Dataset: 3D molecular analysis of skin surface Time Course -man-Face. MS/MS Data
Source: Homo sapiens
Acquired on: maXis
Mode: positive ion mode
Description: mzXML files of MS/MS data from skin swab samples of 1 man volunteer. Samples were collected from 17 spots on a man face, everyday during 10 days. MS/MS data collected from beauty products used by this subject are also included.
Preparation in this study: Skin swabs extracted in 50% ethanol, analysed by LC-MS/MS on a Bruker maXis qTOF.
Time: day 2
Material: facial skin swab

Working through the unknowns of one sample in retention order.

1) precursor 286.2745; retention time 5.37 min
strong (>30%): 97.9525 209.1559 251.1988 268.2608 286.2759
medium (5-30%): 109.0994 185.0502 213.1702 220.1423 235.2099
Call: Ion formula C17H36NO2+; adduct and structure open. This scan alone may not settle the call. Some main peaks are unassigned, so the spectrum may be mixed.

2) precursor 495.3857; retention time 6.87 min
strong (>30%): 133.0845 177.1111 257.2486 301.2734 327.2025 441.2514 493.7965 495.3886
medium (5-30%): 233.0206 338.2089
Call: Ion formula probably C26H55O8+. Some main peaks are unassigned, so the spectrum may be mixed.

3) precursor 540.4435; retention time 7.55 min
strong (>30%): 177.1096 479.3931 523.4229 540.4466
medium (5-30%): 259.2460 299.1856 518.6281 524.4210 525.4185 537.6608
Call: Ion formula probably C28H62NO8+. This scan alone may not settle the call.

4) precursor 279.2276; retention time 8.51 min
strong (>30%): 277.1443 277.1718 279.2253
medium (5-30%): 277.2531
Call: Ion formula C16H32NaO2+; adduct and structure open. Another ion of the same compound would help confirm this. Some main peaks are unassigned, so the spectrum may be mixed.
